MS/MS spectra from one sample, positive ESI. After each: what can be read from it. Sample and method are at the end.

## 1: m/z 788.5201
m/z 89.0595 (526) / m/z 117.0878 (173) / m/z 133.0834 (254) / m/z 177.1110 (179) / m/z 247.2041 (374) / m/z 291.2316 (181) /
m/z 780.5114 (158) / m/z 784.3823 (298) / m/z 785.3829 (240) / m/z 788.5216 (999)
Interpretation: By mass alone: 89.0595 C4H9O2+. Often a marker: 89.0595 (polyethylene glycol unit); isomers are possible. Observed at 372 s.

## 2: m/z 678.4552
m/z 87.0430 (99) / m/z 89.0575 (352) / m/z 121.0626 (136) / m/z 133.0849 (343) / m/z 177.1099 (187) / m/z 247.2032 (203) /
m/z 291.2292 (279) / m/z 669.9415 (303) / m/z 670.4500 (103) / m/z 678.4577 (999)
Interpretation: By mass alone: 87.0430 C4H7O2+. Observed at 374 s.

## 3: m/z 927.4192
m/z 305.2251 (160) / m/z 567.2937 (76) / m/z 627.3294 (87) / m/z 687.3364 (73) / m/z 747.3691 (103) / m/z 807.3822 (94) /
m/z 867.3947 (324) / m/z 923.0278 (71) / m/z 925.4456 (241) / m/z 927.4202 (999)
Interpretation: Losses from the precursor: C2H4O2 to 867.3947. Tentative composition C43H68NaO20+. (p = 0.58). Observed at 367 s.

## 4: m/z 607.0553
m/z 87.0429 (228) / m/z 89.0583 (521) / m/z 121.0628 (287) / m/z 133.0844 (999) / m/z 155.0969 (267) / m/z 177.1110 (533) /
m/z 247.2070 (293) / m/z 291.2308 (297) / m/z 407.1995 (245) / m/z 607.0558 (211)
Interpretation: By mass alone: 87.0429 C4H7O2+. Observed at 368 s.

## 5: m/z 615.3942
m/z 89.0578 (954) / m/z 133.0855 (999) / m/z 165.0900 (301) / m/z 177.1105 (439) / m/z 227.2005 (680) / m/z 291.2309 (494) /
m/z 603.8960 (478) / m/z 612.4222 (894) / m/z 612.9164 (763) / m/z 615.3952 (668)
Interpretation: Tentative composition C29H59O13+. A better scan would help confirm this. Observed at 374 s.

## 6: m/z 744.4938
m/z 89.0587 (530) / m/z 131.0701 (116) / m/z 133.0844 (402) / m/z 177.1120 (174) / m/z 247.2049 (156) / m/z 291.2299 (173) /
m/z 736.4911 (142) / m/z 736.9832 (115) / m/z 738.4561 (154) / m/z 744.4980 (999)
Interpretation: By mass alone: 89.0587 C4H9O2+. Often a marker: 89.0587 (polyethylene glycol unit); isomers are possible. Observed at 372 s.

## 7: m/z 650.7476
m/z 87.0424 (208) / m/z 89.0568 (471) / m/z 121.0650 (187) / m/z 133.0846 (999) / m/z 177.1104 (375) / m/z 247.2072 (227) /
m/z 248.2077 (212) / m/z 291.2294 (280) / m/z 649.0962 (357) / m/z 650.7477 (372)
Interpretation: By mass alone: 121.0650 C8H9O+. Observed at 367 s.

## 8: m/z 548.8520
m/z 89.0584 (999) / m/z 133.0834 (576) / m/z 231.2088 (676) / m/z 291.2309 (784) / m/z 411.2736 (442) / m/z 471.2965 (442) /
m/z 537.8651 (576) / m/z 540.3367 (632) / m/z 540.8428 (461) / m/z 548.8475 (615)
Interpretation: Not annotated. Observed at 376 s.

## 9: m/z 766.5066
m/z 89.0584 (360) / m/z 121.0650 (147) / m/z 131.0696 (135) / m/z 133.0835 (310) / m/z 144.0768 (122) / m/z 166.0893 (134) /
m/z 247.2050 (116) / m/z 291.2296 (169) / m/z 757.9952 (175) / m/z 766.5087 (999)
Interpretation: By mass alone: 121.0650 C8H9O+. Observed at 371 s.

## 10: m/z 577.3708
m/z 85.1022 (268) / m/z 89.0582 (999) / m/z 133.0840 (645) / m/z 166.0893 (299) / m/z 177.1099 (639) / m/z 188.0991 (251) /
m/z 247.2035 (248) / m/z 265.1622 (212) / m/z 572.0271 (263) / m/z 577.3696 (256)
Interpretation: Tentative composition C28H58KO9+. A better scan would help confirm this. Much of the strong signal is not assigned to this ion. Observed at 371 s.

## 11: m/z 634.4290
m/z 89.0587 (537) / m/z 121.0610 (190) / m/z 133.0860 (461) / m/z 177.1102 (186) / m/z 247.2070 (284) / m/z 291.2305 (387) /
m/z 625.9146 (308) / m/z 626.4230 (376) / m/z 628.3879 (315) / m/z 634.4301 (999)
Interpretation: By mass alone: 133.0860 C6H13O3+, 89.0587 C4H9O2+. Often a marker: 133.0860 (polyethylene glycol unit), 89.0587 (polyethylene glycol unit); isomers are possible. Observed at 374 s.

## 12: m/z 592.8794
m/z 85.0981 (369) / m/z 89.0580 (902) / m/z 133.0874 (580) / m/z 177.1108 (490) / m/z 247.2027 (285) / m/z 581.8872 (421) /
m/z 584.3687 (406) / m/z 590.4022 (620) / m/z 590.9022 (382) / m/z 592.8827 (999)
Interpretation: Unassigned. Observed at 375 s.

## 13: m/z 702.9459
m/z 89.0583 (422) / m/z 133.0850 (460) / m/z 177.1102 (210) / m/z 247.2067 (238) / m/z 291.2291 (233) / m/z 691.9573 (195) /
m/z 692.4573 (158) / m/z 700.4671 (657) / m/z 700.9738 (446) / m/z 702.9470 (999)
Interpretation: No annotation. Observed at 372 s.

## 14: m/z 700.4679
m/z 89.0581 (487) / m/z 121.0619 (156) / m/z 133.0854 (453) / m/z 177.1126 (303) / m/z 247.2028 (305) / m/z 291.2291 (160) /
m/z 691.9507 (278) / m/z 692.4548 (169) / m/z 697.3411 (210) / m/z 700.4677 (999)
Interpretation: No confident match or formula. Observed at 372 s.

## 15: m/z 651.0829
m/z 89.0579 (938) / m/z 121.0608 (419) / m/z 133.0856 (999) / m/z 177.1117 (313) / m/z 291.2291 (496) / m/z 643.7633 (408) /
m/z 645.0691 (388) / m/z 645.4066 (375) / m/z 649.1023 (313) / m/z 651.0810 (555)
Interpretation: Unassigned. Observed at 368 s.

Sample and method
Organism: Homo sapiens
Instrument: maXis impact HD
Sample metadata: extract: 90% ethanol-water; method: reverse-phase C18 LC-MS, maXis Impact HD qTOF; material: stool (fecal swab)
Project: American Gut Phase 1 - Metabolomics
MassIVE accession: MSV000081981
